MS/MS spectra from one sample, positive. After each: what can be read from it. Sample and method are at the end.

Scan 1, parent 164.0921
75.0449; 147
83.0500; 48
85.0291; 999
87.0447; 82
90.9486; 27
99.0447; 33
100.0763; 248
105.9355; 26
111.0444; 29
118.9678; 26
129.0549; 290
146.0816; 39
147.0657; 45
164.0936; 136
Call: Tentatively 2-amino-6-methyloxane-3,4,5-triol, CC1OC(N)C(O)C(O)C1O (C6H13NO4, [M+H]+). RT 0.8 min.
Chance of each structure: 2-amino-6-methyloxane-3,4,5-triol, CC1OC(N)C(O)C(O)C1O as [M+H]+, p=64%; 4-methyl-3,7-dioxabicyclo[4.1.0]heptane-2,5-diol, CC1OC(O)C2OC2C1O as [M+NH4]+, p=7%; 5-hydroxy-2-methyl-1,3-dioxane-4-carbaldehyde, CC1OCC(O)C(C=O)O1 as [M+NH4]+, p=3%; other, p=26%
Annotated peaks: 75.0449 = C3H7O2+ (C3H7NO2 lost); 83.0500 = C5H7O+ (CH7NO3 lost); 85.0291 = C4H5O2+ (C2H9NO2 lost); 87.0447 = C4H7O2+ (C2H7NO2 lost); 100.0763 = C5H10NO+ (CH2O2 + H2O lost); 129.0549 = C6H9O3+ (H2O + NH3 lost); 147.0657 = C6H11O4+ (NH3 lost); 164.0936 = C6H14NO4+ (precursor)

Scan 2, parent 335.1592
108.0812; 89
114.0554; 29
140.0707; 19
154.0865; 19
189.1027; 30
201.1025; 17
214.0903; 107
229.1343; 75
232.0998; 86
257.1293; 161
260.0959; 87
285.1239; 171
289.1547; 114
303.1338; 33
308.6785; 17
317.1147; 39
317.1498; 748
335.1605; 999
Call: Ion C17H23N2O5+, likely [M+H]+ of C17H22N2O5; structure open. RT 2.3 min.
Annotated peaks: 108.0812 = C7H10N+; 189.1027 = C11H13N2O+; 229.1343 = C14H17N2O+; 232.0998 = C16H12N2+•; 257.1293 = C15H17N2O2+ (C2H6O3 lost); 285.1239 = C16H17N2O3+ (CH6O2 lost); 289.1547 = C16H21N2O3+ (CH2O2 lost); 303.1338 = C16H19N2O4+ (CH4O lost); 317.1498 = C17H21N2O4+ (H2O lost); 335.1605 = C17H23N2O5+ (precursor)

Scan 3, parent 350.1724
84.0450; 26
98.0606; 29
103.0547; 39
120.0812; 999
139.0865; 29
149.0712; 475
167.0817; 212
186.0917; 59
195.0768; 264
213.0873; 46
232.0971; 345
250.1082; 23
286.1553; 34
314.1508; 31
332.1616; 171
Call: Small ions: 120.0812 C8H10N+. Commonly read as 120.0812 (phenylalanine immonium), though other structures fit. Candidate ion formulas, none certain: C17H24N3O5+, score 0.38. RT 2.5 min.

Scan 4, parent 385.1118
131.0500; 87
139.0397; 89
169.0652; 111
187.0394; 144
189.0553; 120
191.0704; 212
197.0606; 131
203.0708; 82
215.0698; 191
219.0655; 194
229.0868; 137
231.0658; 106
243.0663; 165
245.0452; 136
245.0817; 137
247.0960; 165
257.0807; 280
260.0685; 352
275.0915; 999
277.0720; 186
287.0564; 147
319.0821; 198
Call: Best ion formula, uncertain: C17H21O10+. RT 2.6 min.
Annotated peaks: 131.0500 = C9H7O+; 139.0397 = C7H7O3+; 169.0652 = C12H9O+; 187.0394 = C11H7O3+; 189.0553 = C11H9O3+; 191.0704 = C11H11O3+; 197.0606 = C13H9O2+; 203.0708 = C12H11O3+; 219.0655 = C12H11O4+; 229.0868 = C14H13O3+; 231.0658 = C13H11O4+; 243.0663 = C14H11O4+; 245.0817 = C14H13O4+; 257.0807 = C15H13O4+; 260.0685 = C14H12O5+•; 275.0915 = C15H15O5+; 277.0720 = C14H13O6+; 287.0564 = C15H11O6+ (C2H10O4 lost); 319.0821 = C16H15O7+ (CH6O3 lost)

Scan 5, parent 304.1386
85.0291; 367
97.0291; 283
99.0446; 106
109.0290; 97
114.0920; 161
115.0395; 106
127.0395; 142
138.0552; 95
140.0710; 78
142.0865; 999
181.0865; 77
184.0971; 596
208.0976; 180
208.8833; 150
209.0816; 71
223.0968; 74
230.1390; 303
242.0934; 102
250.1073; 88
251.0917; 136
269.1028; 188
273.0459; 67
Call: Best ion formula, uncertain: C13H22NO7+. RT 2.6 min.
Annotated peaks: 85.0291 = C4H5O2+; 97.0291 = C5H5O2+; 99.0446 = C5H7O2+; 109.0290 = C6H5O2+; 114.0920 = C6H12NO+; 115.0395 = C5H7O3+; 127.0395 = C6H7O3+; 138.0552 = C7H8NO2+; 140.0710 = C7H10NO2+; 142.0865 = C7H12NO2+; 181.0865 = C10H13O3+; 184.0971 = C9H14NO3+; 208.0976 = C11H14NO3+ (C2H8O4 lost); 209.0816 = C11H13O4+ (C2H9NO3 lost); 223.0968 = C12H15O4+ (CH7NO3 lost); 230.1390 = C11H20NO4+ (C2H2O3 lost); 250.1073 = C13H16NO4+ (3 H2O lost); 251.0917 = C13H15O5+ (2 H2O + NH3 lost); 269.1028 = C13H17O6+ (H2O + NH3 lost)

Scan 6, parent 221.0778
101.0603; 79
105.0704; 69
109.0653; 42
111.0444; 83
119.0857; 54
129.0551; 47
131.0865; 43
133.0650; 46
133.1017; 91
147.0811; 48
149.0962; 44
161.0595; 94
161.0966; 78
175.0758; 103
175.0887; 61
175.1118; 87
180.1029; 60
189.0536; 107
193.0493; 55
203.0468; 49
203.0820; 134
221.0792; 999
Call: The ion is C10H14NaO4+. This ion alone may not settle the call. RT 2.7 min.
Annotated peaks: 101.0603 = C5H9O2+; 105.0704 = C8H9+; 109.0653 = C7H9O+; 111.0444 = C6H7O2+; 119.0857 = C9H11+; 129.0551 = C6H9O3+ (C4H5NaO lost); 133.0650 = C9H9O+ (CH5NaO3 lost); 147.0811 = C10H11O+ (H3NaO3 lost); 161.0595 = C10H9O2+ (H5NaO2 lost); 189.0536 = C9H10NaO3+ (CH4O lost); 221.0792 = C10H14NaO4+ (precursor)

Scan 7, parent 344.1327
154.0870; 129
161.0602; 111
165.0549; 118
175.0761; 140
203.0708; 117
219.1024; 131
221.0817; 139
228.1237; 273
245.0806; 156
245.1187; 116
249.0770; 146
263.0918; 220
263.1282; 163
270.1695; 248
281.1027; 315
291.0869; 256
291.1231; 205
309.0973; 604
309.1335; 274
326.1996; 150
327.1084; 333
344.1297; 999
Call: Precursor loses NH3 to 327.1084, H2O + NH3 to 309.0973. Candidate ion formulas, none certain: C15H22NO8+, score 0.28. RT 2.7 min.

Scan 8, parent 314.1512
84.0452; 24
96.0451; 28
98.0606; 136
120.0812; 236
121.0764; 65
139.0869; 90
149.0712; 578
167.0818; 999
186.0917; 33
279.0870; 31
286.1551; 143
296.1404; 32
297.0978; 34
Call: Candidate ion formulas, none certain: C17H20N3O3+, score 0.78. If right, neutral C17H19N3O3, [M+H]+. If C17H20N3O3+: fragment formulas: 286.1551 C16H20N3O2+, 167.0818 C8H11N2O2+, 149.0712 C8H9N2O+, 139.0869 C7H11N2O+, 121.0764 C7H9N2+, 120.0812 C8H10N+, 98.0606 C5H8NO+. RT 2.7 min.

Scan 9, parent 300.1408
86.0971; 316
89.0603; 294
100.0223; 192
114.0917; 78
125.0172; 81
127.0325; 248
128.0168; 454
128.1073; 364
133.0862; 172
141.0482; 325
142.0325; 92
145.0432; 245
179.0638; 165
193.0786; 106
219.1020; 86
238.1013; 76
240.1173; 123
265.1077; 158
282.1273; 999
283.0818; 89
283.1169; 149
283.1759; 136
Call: Small ions: 89.0603 C4H9O2+, 86.0971 C5H12N+. Commonly read as 89.0603 (polyethylene glycol unit), 86.0971 (leucine or isoleucine immonium), though other structures fit. RT 2.7 min.

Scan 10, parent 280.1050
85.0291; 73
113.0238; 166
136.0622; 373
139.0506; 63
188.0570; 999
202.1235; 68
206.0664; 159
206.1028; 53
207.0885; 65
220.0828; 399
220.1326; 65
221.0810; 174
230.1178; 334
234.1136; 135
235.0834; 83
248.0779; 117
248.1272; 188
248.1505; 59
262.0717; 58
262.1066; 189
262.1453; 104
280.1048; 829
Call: Ion C11H14N5O4+, likely [M+H]+ of C11H13N5O4; structure open. RT 2.8 min.
Annotated peaks: 85.0291 = C4H5O2+; 113.0238 = C5H5O3+; 136.0622 = C5H6N5+; 139.0506 = C6H7N2O2+; 188.0570 = C8H6N5O+ (C3H8O3 lost); 207.0885 = C9H11N4O2+ (C2H3NO2 lost); 220.0828 = C9H10N5O2+ (C2H4O2 lost); 221.0810 = C10H11N3O3+•; 235.0834 = C10H11N4O3+ (CH3NO lost); 248.0779 = C10H10N5O3+ (CH4O lost); 280.1048 = C11H14N5O4+ (precursor)

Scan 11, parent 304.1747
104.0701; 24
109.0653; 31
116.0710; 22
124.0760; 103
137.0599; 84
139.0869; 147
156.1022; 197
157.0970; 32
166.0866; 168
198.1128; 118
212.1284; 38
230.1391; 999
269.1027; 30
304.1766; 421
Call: Ion C14H26NO6+, likely [M+H]+ of C14H25NO6; structure open. RT 2.8 min.
Annotated peaks: 124.0760 = C7H10NO+; 137.0599 = C8H9O2+; 156.1022 = C8H14NO2+; 166.0866 = C9H12NO2+; 198.1128 = C10H16NO3+; 230.1391 = C11H20NO4+ (C3H6O2 lost); 304.1766 = C14H26NO6+ (precursor)

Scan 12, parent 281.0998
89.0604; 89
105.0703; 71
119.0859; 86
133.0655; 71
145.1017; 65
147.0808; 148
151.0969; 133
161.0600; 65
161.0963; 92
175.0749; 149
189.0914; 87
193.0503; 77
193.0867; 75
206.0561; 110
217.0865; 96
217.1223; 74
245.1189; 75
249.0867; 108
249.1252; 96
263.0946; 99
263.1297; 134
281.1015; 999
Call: Best ion formula, uncertain: C12H18NaO6+. RT 2.8 min.
Annotated peaks: 89.0604 = C4H9O2+; 105.0703 = C8H9+; 119.0859 = C9H11+; 133.0655 = C9H9O+; 145.1017 = C11H13+; 147.0808 = C10H11O+; 151.0969 = C6H15O4+; 161.0600 = C10H9O2+; 161.0963 = C11H13O+; 189.0914 = C12H13O2+ (H5NaO4 lost); 193.0503 = C10H9O4+ (C2H9NaO2 lost); 193.0867 = C11H13O3+ (CH5NaO3 lost); 206.0561 = C9H11NaO4+•; 281.1015 = C12H18NaO6+ (precursor)

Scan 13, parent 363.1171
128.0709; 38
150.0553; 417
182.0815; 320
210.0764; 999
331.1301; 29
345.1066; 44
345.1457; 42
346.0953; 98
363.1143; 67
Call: Candidate ion formulas, none certain: C18H20FN2O3S+, score 0.70; C17H19N2O7+, score 0.14. If right, neutral C18H19FN2O3S, [M+H]+. If C18H20FN2O3S+: fragment formulas: 345.1066 C18H18FN2O2S+, 210.0764 C11H13FNS+, 182.0815 C9H12NO3+, 150.0553 C8H8NO2+. RT 2.8 min.

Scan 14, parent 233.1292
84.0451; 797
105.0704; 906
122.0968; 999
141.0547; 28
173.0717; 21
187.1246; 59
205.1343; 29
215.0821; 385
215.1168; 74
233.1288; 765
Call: [M+H]+ of C13H16N2O2, probably 5-oxo-N-(2-phenylethyl)pyrrolidine-2-carboxamide, O=C1CCC(C(=O)NCCc2ccccc2)N1. RT 2.9 min.
Chance of each structure for C13H16N2O2 [M+H]+: 5-oxo-N-(2-phenylethyl)pyrrolidine-2-carboxamide, O=C1CCC(C(=O)NCCc2ccccc2)N1, p=73%; other, p=27%
Annotated peaks: 84.0451 = C4H6NO+; 105.0704 = C8H9+; 122.0968 = C8H12N+; 187.1246 = C12H15N2+ (CH2O2 lost); 233.1288 = C13H17N2O2+ (precursor)

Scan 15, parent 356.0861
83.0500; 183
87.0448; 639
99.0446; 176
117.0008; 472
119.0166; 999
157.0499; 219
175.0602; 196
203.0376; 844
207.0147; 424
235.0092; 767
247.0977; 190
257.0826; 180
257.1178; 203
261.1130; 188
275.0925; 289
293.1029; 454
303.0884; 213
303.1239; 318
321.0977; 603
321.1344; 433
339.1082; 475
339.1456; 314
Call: Small ions: 99.0446 C5H7O2+, 87.0448 C4H7O2+, 83.0500 C5H7O+. RT 2.9 min.

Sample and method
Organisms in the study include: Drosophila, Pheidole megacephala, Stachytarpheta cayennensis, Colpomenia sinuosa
Mass spectrometer: Q Exactive
Preparation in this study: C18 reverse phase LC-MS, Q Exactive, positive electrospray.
Sample metadata: latitude and longitude as deposited: 21.63 N, 158.05 W; material: seawater dissolved organic matter; extract: methanol (100%); method: C18 reverse phase, positive mode, Q Exactive
Data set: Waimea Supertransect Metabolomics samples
